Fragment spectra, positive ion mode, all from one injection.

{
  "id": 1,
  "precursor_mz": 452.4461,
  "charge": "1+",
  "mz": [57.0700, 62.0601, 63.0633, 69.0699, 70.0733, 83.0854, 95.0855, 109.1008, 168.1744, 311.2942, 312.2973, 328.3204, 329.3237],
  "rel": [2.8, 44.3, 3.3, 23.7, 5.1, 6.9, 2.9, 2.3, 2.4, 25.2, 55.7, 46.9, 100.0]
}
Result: Small ions: 83.0854 C6H11+, 69.0699 C5H9+, 62.0601 C2H8NO+. No formula scored well. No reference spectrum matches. tR 17.6 min.

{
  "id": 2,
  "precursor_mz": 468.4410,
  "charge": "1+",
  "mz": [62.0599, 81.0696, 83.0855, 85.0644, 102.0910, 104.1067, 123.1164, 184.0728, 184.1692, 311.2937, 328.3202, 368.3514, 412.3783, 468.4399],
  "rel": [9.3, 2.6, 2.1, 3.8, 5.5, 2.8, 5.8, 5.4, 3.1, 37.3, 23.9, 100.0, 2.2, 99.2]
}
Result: [M+H]+ of C29H57NO3; probably CCCCCCCCCCCCCCCCCC(=O)OCCN1C(C)(C)CC(O)CC1(C)C or a near isomer. Confidence 0.73. tR 17.8 min.
Fragment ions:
  62.0599 C2H8NO+
  102.0910 C5H12NO+
  123.1164 C9H15+
  311.2937 C20H39O2+
  328.3202 C20H42NO2+
  368.3514 C23H46NO2+
  468.4399 C29H58NO3+ precursor
Structure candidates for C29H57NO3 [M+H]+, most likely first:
  CCCCCCCCCCCCCCCCCC(=O)OCCN1C(C)(C)CC(O)CC1(C)C: 73%
  none of these: 27%

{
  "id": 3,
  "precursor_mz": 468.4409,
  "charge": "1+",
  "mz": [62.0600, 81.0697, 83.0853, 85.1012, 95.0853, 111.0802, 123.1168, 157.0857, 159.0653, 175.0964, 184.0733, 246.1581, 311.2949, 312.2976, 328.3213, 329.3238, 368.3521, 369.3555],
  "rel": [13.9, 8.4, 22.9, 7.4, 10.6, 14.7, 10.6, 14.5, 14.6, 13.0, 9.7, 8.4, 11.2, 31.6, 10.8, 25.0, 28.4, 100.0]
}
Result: The ion is C29H58NO3+. A better scan would help confirm this. Much of the strong signal is not assigned to this ion. tR 17.9 min.

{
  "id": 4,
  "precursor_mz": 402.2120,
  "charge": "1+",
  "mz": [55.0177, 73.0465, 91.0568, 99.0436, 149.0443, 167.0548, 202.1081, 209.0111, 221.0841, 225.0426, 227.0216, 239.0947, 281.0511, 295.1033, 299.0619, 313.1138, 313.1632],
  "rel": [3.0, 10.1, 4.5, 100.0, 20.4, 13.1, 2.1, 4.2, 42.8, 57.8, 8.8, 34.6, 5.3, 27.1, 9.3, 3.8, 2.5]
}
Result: Likely siloxane background ion. Confidence 0.95. tR 17.9 min.

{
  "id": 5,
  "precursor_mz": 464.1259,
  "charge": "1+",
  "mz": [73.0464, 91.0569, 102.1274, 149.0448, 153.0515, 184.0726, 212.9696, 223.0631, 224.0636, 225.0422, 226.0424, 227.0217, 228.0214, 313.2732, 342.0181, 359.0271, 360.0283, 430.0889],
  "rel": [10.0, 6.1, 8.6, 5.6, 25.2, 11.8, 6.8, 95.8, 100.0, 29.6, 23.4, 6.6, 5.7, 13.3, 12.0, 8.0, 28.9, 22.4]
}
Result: Likely siloxane background ion. A better scan would help confirm this. Confidence 0.93. tR 17.7 min.

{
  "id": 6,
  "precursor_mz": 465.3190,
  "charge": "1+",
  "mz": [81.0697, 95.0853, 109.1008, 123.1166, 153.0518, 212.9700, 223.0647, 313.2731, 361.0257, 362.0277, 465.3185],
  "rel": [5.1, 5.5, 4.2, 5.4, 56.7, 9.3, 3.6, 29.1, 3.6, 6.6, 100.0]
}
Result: Likely siloxane background ion. A better scan would help confirm this. Confidence 0.93. tR 17.6 min.

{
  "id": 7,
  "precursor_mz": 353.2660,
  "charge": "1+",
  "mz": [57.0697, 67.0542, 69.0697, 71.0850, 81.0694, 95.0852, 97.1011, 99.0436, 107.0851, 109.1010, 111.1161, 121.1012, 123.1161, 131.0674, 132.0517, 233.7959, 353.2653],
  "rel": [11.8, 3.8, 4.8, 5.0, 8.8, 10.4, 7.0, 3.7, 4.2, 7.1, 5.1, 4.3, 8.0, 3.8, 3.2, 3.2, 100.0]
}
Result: Ion formula probably C19H38NaO4+. Confidence 0.59. tR 17.8 min.
Fragment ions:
  57.0697 C4H9+
  67.0542 C5H7+
  69.0697 C5H9+
  71.0850 C5H11+
  81.0694 C6H9+
  95.0852 C7H11+
  97.1011 C7H13+
  99.0436 C5H7O2+
  107.0851 C8H11+
  109.1010 C8H13+
  111.1161 C8H15+
  121.1012 C9H13+
  123.1161 C9H15+
  353.2653 C19H38NaO4+ precursor

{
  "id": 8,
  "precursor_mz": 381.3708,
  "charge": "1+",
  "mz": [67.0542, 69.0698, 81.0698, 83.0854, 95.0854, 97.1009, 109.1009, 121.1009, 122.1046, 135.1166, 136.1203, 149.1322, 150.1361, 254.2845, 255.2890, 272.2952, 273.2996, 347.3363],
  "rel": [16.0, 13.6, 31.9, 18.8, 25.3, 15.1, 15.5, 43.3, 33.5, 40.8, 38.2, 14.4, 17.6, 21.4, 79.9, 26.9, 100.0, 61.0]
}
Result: Small ions: 149.1322 C11H17+, 135.1166 C10H15+, 121.1009 C9H13+, 109.1009 C8H13+, 97.1009 C7H13+, 95.0854 C7H11+, 83.0854 C6H11+, 81.0698 C6H9+, 69.0698 C5H9+, 67.0542 C5H7+. No formula scored well. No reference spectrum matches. tR 17.7 min.

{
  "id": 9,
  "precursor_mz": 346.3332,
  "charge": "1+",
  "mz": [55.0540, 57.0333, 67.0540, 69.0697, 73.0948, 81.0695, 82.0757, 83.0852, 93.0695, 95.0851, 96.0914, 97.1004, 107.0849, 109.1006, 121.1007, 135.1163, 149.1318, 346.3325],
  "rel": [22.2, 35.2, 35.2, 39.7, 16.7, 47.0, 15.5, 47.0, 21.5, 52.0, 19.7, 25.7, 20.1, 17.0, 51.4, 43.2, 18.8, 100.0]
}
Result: Small ions: 135.1163 C10H15+, 121.1007 C9H13+, 109.1006 C8H13+, 107.0849 C8H11+, 97.1004 C7H13+, 95.0851 C7H11+, 93.0695 C7H9+, 83.0852 C6H11+, 81.0695 C6H9+, 69.0697 C5H9+, 67.0540 C5H7+, 57.0333 C3H5O+, 55.0540 C4H7+. No formula scored well. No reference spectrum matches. tR 17.5 min.

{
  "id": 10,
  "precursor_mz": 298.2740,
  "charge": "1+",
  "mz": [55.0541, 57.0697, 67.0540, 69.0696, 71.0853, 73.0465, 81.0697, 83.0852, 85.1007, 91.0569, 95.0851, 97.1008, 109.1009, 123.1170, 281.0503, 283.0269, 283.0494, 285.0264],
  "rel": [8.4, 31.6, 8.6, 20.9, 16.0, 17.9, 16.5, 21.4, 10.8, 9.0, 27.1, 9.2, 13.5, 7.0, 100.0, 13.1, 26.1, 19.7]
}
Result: C18H36NO2+; most likely C18H32O2 as [M+NH4]+. No structure assigned. Much of the strong signal is not assigned to this ion. tR 17.8 min.

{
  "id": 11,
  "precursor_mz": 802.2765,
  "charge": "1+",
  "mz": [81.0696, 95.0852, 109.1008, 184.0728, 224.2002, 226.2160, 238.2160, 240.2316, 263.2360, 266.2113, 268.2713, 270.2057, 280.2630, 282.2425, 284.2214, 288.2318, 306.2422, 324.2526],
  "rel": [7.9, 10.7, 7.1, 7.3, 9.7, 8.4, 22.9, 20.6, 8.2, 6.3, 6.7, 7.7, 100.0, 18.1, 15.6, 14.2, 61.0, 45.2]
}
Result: Small ions: 109.1008 C8H13+, 95.0852 C7H11+, 81.0696 C6H9+. No formula scored well. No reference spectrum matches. tR 17.8 min.

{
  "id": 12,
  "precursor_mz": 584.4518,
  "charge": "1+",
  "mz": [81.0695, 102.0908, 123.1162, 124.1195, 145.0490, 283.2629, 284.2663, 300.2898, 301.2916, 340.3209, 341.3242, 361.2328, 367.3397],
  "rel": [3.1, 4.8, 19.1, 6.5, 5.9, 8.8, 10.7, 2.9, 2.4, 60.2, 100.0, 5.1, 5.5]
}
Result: The ion is C33H62NO7+. A better scan would help confirm this. tR 17.8 min.

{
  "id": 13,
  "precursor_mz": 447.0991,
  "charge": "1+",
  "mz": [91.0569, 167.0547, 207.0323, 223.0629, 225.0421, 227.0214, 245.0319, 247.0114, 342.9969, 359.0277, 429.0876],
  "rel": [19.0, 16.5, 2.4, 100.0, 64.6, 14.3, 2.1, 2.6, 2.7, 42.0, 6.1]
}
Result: Likely siloxane background ion. Confidence 0.95. tR 17.7 min.

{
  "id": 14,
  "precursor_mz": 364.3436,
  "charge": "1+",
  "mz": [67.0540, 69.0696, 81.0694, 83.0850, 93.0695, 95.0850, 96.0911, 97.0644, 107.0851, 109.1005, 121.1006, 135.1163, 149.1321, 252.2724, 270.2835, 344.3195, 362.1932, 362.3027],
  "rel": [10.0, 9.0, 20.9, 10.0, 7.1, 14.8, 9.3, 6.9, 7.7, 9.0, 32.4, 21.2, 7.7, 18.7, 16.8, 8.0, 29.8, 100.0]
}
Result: Small ions: 149.1321 C11H17+, 135.1163 C10H15+, 121.1006 C9H13+, 109.1005 C8H13+, 107.0851 C8H11+, 97.0644 C6H9O+, 95.0850 C7H11+, 93.0695 C7H9+, 83.0850 C6H11+, 81.0694 C6H9+, 69.0696 C5H9+, 67.0540 C5H7+. No formula scored well. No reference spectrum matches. tR 17.7 min.

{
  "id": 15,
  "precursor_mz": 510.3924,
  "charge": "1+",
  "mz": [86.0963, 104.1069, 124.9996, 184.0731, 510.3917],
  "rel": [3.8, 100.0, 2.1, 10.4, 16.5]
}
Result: Likely the lipid LPC O-18:0 (C26H56NO6P, [M+H]+). Confidence 0.75. tR 17.9 min.
Fragment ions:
  104.1069 C5H14NO+
  184.0731 C5H15NO4P+
  510.3917 C26H57NO6P+ precursor

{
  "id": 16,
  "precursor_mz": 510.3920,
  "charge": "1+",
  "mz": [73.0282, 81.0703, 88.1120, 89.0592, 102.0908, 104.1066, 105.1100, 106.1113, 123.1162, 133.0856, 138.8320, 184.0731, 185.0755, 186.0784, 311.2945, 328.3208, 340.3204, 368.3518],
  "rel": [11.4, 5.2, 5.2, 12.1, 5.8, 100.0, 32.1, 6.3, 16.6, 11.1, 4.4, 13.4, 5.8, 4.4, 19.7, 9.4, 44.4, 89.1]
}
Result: Tentatively the lipid LPC O-18:0 (C26H56NO6P, [M+H]+). Confidence 0.58. tR 17.9 min.
Fragment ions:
  73.0282 C3H5O2+
  81.0703 C6H9+
  88.1120 C5H14N+
  102.0908 C5H12NO+
  104.1066 C5H14NO+
  123.1162 C9H15+
  184.0731 C5H15NO4P+
  311.2945 C20H39O2+
  328.3208 C20H42NO2+
  340.3204 C21H42NO2+
  368.3518 C23H46NO2+

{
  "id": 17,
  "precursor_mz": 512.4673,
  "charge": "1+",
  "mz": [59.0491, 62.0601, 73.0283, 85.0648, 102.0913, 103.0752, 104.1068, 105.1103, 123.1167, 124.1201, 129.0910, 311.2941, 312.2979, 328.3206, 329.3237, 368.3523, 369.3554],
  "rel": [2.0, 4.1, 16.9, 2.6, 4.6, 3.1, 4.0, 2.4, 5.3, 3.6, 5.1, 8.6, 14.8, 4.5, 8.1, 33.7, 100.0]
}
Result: The ion is C31H62NO4+. Much of the strong signal is not assigned to this ion. tR 17.9 min.

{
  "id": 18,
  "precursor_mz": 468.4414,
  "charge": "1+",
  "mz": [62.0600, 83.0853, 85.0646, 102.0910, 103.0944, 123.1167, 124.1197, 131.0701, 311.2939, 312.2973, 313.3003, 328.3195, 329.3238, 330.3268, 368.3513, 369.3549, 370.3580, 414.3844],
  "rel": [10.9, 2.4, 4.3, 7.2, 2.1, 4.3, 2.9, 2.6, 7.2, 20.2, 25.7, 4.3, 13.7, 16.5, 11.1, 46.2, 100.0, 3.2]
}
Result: Ion formula probably C29H58NO3+. tR 17.6 min.

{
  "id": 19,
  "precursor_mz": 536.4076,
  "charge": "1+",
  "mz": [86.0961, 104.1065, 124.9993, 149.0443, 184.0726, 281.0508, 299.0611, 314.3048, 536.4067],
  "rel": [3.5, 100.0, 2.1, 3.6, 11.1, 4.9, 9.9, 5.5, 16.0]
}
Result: C28H59NO6P+; most likely C28H58NO6P as [M+H]+. No structure assigned. Confidence 0.89. tR 17.9 min.
Fragment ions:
  104.1065 C5H14NO+
  184.0726 C5H15NO4P+
  314.3048 C19H40NO2+
  536.4067 C28H59NO6P+ precursor

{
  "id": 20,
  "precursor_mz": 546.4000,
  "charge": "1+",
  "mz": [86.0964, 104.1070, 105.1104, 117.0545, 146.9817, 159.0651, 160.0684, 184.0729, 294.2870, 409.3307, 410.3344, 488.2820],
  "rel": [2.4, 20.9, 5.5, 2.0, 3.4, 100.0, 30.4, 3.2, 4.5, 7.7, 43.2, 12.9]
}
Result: Ion formula probably C29H56NO8+. This spectrum alone may not be enough to confirm it. Confidence 0.54. tR 17.8 min.
Fragment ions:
  159.0651 C7H11O4+
  409.3307 C25H45O4+

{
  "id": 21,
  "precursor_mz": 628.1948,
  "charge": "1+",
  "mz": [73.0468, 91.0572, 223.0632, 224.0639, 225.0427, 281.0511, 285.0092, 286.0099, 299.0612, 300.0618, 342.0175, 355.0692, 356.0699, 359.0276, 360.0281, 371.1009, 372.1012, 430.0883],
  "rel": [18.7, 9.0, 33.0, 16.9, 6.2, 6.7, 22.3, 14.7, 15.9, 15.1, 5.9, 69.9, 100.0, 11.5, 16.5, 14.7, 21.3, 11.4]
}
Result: Likely siloxane background ion. Confidence 0.95. tR 17.8 min.

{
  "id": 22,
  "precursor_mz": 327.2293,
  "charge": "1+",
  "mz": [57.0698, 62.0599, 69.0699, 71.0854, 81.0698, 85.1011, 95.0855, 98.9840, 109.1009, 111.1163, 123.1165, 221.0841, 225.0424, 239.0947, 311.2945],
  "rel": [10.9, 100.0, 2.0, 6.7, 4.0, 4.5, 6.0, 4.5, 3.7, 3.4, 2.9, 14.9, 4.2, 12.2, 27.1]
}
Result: Ion formula probably C20H32NaO2+. This ion alone may not settle the call. Much of the strong signal is not assigned to this ion. tR 17.6 min.

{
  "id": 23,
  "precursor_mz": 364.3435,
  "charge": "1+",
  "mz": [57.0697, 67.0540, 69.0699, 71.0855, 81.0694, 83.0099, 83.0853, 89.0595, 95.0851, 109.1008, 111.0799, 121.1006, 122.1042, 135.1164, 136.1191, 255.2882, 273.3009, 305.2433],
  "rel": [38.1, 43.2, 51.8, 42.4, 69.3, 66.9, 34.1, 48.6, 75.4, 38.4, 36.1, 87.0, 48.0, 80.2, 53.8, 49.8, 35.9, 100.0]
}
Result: Small ions: 135.1164 C10H15+, 121.1006 C9H13+, 111.0799 C7H11O+, 109.1008 C8H13+, 95.0851 C7H11+, 89.0595 C4H9O2+, 83.0853 C6H11+, 81.0694 C6H9+, 71.0855 C5H11+, 69.0699 C5H9+, 67.0540 C5H7+, 57.0697 C4H9+. Possible markers: 89.0595 (polyethylene glycol unit). No formula scored well. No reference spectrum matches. tR 17.6 min.

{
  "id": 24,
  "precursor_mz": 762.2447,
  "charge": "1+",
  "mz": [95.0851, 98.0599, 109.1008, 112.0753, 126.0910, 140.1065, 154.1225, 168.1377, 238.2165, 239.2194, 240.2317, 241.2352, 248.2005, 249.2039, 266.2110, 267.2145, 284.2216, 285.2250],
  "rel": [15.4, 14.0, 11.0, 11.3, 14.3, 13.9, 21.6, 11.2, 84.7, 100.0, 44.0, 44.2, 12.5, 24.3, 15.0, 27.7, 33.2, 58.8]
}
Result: Small ions: 168.1377 C10H18NO+, 154.1225 C9H16NO+, 140.1065 C8H14NO+, 126.0910 C7H12NO+, 112.0753 C6H10NO+, 109.1008 C8H13+, 98.0599 C5H8NO+, 95.0851 C7H11+. No formula scored well. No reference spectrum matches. tR 17.7 min.

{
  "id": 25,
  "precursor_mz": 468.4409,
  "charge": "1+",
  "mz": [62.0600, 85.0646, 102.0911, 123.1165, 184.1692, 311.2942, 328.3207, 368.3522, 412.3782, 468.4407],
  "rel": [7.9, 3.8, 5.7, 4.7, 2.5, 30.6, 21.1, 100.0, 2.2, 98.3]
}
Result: [M+H]+ of C29H57NO3; probably CCCCCCCCCCCCCCCCCC(=O)OCCN1C(C)(C)CC(O)CC1(C)C or a near isomer. Confidence 0.71. tR 17.5 min.
Fragment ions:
  62.0600 C2H8NO+
  102.0911 C5H12NO+
  123.1165 C9H15+
  311.2942 C20H39O2+
  328.3207 C20H42NO2+
  368.3522 C23H46NO2+
  468.4407 C29H58NO3+ precursor
Structure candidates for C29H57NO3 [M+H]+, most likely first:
  CCCCCCCCCCCCCCCCCC(=O)OCCN1C(C)(C)CC(O)CC1(C)C: 71%
  none of these: 29%

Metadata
Source: Homo sapiens
Mass spectrometer: Orbitrap Eclipse
Preparation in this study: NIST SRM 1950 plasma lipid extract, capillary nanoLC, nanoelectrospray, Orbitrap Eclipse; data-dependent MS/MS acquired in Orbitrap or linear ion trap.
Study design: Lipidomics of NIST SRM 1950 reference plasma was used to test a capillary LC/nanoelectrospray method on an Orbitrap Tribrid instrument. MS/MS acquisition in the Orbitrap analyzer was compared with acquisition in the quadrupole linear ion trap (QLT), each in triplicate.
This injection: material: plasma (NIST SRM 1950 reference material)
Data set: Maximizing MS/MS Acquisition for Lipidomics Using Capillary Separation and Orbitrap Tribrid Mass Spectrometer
